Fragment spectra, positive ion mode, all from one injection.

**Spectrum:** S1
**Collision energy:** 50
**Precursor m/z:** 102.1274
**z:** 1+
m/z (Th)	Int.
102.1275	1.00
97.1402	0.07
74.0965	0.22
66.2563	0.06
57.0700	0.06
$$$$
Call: Neutral losses: C2H4 to 74.0965, C2H7N to 57.0700. Ion C6H16N+, likely [M+H]+ of C6H15N; structure open. A better scan would help confirm this. Elutes at 970 s.
Structure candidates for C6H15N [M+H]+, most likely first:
- Triethylamine, CCN(CC)CC (0.44)
- hexylamine, CCCCCCN (0.09)
- other (0.47)

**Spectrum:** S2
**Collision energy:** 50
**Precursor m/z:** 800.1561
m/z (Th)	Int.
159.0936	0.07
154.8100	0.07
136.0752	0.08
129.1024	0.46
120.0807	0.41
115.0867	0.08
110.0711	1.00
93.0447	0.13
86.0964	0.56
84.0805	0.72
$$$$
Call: Low-mass fragments fit 129.1024 C6H13N2O+, 120.0807 C8H10N+, 110.0711 C5H8N3+, 86.0964 C5H12N+, 84.0805 C5H10N+. Often a marker: 120.0807 (phenylalanine immonium), 110.0711 (histidine immonium), 86.0964 (leucine or isoleucine immonium); isomers are possible. The spectrum may be mixed. Elutes at 969 s.

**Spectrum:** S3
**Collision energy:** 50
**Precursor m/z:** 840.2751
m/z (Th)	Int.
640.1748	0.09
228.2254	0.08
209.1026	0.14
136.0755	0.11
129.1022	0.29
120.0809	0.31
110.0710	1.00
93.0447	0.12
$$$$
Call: Low-mass fragments fit 136.0755 C8H10NO+, 129.1022 C6H13N2O+, 120.0809 C8H10N+, 110.0710 C5H8N3+, 93.0447 C5H5N2+. Often a marker: 120.0809 (phenylalanine immonium), 110.0710 (histidine immonium); isomers are possible. The spectrum may be mixed. Elutes at 969 s.

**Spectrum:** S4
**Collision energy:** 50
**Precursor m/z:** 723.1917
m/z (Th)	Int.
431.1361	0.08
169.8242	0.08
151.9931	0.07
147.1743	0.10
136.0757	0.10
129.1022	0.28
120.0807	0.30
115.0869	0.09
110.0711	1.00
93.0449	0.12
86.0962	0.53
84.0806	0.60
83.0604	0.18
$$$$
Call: Low-mass fragments fit 129.1022 C6H13N2O+, 120.0807 C8H10N+, 110.0711 C5H8N3+, 86.0962 C5H12N+, 84.0806 C5H10N+. Often a marker: 120.0807 (phenylalanine immonium), 110.0711 (histidine immonium), 86.0962 (leucine or isoleucine immonium); isomers are possible. The spectrum may be mixed. Elutes at 969 s.

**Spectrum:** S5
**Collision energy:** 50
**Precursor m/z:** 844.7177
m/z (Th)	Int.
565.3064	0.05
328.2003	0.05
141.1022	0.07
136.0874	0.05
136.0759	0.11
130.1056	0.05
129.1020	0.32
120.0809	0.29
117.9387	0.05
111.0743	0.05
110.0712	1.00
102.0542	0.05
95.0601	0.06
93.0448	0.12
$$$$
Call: Low-mass fragments fit 136.0759 C8H10NO+, 129.1020 C6H13N2O+, 120.0809 C8H10N+, 110.0712 C5H8N3+, 93.0448 C5H5N2+. Often a marker: 120.0809 (phenylalanine immonium), 110.0712 (histidine immonium); isomers are possible. The spectrum may be mixed. Elutes at 968 s.

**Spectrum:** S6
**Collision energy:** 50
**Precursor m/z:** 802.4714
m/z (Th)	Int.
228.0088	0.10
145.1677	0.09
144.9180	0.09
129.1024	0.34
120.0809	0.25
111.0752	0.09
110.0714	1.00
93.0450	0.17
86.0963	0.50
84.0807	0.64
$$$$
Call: Low-mass fragments fit 129.1024 C6H13N2O+, 120.0809 C8H10N+, 110.0714 C5H8N3+, 86.0963 C5H12N+, 84.0807 C5H10N+. Often a marker: 120.0809 (phenylalanine immonium), 110.0714 (histidine immonium), 86.0963 (leucine or isoleucine immonium); isomers are possible. Elutes at 969 s.

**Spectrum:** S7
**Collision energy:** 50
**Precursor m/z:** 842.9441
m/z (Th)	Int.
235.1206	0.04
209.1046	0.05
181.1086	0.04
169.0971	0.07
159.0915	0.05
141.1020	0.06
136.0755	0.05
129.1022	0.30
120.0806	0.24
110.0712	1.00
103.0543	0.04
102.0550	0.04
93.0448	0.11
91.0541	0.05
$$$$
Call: Low-mass fragments fit 169.0971 C8H13N2O2+, 129.1022 C6H13N2O+, 120.0806 C8H10N+, 110.0712 C5H8N3+, 93.0448 C5H5N2+. Often a marker: 120.0806 (phenylalanine immonium), 110.0712 (histidine immonium); isomers are possible. The spectrum may be mixed. Elutes at 969 s.

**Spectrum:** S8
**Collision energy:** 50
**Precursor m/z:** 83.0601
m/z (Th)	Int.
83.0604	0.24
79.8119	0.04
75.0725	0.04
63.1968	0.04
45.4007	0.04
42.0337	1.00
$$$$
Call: Ion formula C4H7N2+; adduct and structure open. A better scan would help confirm this. Elutes at 970 s.

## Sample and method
Instrument: Thermo Orbitrap Exploris 240
Run type: pooled QC
Sample: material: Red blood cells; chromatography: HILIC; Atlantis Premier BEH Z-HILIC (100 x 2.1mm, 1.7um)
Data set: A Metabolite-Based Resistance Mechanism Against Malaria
